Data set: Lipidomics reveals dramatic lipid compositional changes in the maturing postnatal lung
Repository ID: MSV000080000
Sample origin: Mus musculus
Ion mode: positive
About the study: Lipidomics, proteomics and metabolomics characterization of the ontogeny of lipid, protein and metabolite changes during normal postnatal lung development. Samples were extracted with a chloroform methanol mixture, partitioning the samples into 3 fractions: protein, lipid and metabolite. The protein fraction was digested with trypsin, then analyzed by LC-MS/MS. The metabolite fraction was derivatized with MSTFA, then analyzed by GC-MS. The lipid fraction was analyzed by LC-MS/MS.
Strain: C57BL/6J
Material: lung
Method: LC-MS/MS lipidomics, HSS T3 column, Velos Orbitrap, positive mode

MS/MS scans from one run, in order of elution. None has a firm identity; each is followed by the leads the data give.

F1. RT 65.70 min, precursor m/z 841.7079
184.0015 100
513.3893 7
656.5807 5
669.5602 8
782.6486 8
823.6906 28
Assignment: Best ion formula, uncertain: C49H98N2O6P+.

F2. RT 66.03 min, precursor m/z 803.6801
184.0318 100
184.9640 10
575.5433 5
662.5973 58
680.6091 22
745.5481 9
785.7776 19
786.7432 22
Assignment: Best ion formula, uncertain: C49H91N2O6+. Another ion of the same compound would help confirm this.

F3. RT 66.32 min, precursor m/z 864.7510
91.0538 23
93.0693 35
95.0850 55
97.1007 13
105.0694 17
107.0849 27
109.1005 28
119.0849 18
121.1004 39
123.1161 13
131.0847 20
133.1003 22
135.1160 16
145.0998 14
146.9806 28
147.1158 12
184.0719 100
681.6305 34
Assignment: Low-mass fragments fit 147.1158 C11H15+, 145.0998 C11H13+, 135.1160 C10H15+, 133.1003 C10H13+, 131.0847 C10H11+, 123.1161 C9H15+, 121.1004 C9H13+, 119.0849 C9H11+, 109.1005 C8H13+, 107.0849 C8H11+, 105.0694 C8H9+, 97.1007 C7H13+, 95.0850 C7H11+, 93.0693 C7H9+, 91.0538 C7H7+. Commonly read as 91.0538 (benzyl or tropylium), though other structures fit.

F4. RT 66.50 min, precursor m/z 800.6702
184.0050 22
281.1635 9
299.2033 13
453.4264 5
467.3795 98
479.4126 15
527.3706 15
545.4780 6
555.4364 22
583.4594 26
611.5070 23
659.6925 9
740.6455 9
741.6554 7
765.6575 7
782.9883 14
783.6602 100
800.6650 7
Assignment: Best ion formula, uncertain: C50H90NO6+.

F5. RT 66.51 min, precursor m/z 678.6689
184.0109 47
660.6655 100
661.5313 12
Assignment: Best ion formula, uncertain: C44H88NO3+.

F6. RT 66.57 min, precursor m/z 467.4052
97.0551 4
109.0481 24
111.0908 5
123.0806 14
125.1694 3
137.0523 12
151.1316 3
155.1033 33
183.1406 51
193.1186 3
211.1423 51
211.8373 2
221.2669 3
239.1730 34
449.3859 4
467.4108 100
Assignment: Low-mass fragments fit 123.0806 C8H11O+, 111.0908 C6H11N2+, 109.0481 C3H9O4+.

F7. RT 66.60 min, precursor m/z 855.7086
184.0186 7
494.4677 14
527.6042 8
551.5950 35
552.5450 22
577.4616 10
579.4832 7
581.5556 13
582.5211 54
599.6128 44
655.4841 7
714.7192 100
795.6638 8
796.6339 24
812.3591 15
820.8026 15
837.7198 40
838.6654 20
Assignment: Best ion formula, uncertain: C53H95N2O6+. Another ion of the same compound would help confirm this.

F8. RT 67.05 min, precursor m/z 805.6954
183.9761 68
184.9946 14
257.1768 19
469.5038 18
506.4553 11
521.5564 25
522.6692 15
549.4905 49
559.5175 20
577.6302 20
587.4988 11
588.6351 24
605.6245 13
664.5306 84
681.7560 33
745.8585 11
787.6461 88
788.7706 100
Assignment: Best ion formula, uncertain: C49H93N2O6+. Another ion of the same compound would help confirm this.

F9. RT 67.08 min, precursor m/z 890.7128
257.2188 6
311.1993 8 C21H27O2+
543.4590 14 C32H63O6+
545.4896 96 C36H65O3+
547.4974 5
567.4941 6 C35H67O5+
569.4829 79
571.4780 27
593.4476 6
595.4749 8
597.5146 5
619.4349 5 C40H59O5+
621.5734 5
645.5167 6 C44H69O3+
647.4762 6
673.5260 21 C41H71NO6+•
855.7834 7
873.7126 100 C57H95NO5+•
Assignment: Best ion formula, uncertain: C57H96NO6+. Likely class: Glycerolipids. Confidence 0.58.

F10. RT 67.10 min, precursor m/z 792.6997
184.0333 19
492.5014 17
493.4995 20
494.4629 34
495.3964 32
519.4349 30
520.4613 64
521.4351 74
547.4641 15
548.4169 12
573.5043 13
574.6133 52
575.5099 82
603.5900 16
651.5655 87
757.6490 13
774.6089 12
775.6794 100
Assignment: Composition C49H94NO6+; not identified further.

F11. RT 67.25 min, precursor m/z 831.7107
184.0312 16
689.5603 8
690.6886 100 C49H88N+
813.7839 9
814.7609 5
Assignment: Best ion formula, uncertain: C51H95N2O6+. Another ion of the same compound would help confirm this. Confidence 0.81.

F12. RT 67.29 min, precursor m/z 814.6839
267.1593 5
285.1526 9
467.3889 7
493.4118 6
495.4359 100 C31H59O4+
541.4266 14
547.4457 5
549.4700 4
569.4711 8 C34H65O6+
597.4523 16
797.6691 42
Assignment: Best ion formula, uncertain: C51H92NO6+.

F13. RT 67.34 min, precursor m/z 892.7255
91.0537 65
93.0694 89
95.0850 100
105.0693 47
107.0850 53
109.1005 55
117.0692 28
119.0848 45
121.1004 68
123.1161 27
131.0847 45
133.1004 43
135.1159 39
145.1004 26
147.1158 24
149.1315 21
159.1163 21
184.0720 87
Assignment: Low-mass fragments fit 159.1163 C12H15+, 149.1315 C11H17+, 147.1158 C11H15+, 145.1004 C11H13+, 135.1159 C10H15+, 133.1004 C10H13+, 131.0847 C10H11+, 123.1161 C9H15+, 121.1004 C9H13+, 119.0848 C9H11+, 117.0692 C9H9+, 109.1005 C8H13+, 107.0850 C8H11+, 105.0693 C8H9+, 95.0850 C7H11+, 93.0694 C7H9+, 91.0537 C7H7+. Commonly read as 91.0537 (benzyl or tropylium), though other structures fit.

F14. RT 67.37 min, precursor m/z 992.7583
311.1604 4
387.3087 6 C22H43O5+
645.5105 25 C43H67NO3+•
647.5015 100 C43H67O4+
649.5072 7
671.5272 12
673.4639 15 C43H63NO5+•
697.5168 23 C47H69O4+
975.7195 59
Assignment: Best ion formula, uncertain: C65H102NO6+. Confidence 0.72.

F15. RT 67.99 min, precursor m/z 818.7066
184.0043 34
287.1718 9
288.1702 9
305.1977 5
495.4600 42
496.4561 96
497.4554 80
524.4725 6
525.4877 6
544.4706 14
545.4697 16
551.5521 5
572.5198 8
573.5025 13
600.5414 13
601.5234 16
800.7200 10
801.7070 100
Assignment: Best ion formula, uncertain: C51H94NO6+. What was isolated is the M+2 isotope of that ion.

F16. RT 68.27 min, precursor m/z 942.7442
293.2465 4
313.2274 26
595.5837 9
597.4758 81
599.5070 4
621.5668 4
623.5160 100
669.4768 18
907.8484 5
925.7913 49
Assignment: Best ion formula, uncertain: C61H100NO6+.

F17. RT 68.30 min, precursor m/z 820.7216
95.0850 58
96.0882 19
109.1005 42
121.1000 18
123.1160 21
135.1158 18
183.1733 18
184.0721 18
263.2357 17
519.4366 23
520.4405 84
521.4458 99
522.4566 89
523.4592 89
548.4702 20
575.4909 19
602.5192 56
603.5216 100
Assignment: Best ion formula, uncertain: C51H96NO6+. What was isolated is the M+2 isotope of that ion. Confidence 0.65.

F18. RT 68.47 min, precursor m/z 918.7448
311.2194 7 C18H31O4+
313.2084 23
571.4528 6
573.4933 100
575.4792 9 C40H63O2+
597.4791 23
599.5134 32 C43H67O+
623.5232 38
645.4735 25 C42H63NO4+•
883.7679 6
901.7428 56 C59H99NO5+•
Assignment: Best ion formula, uncertain: C59H100NO6+. Likely class: Glycerolipids. Confidence 0.85.

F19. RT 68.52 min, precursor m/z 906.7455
311.2335 6 C22H31O+
561.5076 100 C33H69O6+
575.5463 6
609.5151 11
633.4719 4
647.5294 14
889.7158 43
Assignment: Best ion formula, uncertain: C58H100NO6+.

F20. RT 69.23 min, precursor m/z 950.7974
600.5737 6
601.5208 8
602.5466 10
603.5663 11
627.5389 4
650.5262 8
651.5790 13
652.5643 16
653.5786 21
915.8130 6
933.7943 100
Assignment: Best ion formula, uncertain: C61H106NO6+. What was isolated is the M+2 isotope of that ion.

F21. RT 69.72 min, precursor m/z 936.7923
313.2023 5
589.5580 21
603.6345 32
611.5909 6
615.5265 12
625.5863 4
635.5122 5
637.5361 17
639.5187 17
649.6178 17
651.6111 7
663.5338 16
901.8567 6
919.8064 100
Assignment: Best ion formula, uncertain: C60H106NO6+.

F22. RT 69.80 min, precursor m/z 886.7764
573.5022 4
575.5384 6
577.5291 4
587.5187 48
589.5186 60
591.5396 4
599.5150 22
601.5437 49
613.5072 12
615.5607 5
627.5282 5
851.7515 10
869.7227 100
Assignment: Composition C56H104NO6+; not identified further. This scan alone may not settle the call.

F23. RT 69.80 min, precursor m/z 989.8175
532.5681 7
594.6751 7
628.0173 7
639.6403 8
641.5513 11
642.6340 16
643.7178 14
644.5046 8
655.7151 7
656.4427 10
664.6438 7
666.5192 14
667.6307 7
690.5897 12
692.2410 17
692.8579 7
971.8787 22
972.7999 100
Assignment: Best ion formula, uncertain: C56H114N2O9P+.

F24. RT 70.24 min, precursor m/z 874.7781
551.5920 9
575.5342 64 C38H71O3+
577.5233 64
601.5272 100
602.1904 4
603.4944 4 C38H67O5+
839.7874 10
857.7858 55
Assignment: Best ion formula, uncertain: C55H104NO6+. Confidence 0.65.

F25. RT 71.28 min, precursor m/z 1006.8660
625.6326 4
629.5859 5
653.6047 6 C41H81O5+
657.6508 8 C45H85O2+
659.6311 9 C44H83O3+
660.6182 19 C47H80O+•
661.6405 21
679.5590 7 C45H75O4+
681.6152 8 C46H81O3+
683.7196 6
707.6346 19
709.6183 6
733.6586 7
971.8574 6
989.8750 100 C65H115NO5+•
Assignment: Composition C65H116NO6+; not identified further. Likely class: Glycerolipids. This scan alone may not settle the call. Confidence 0.97.
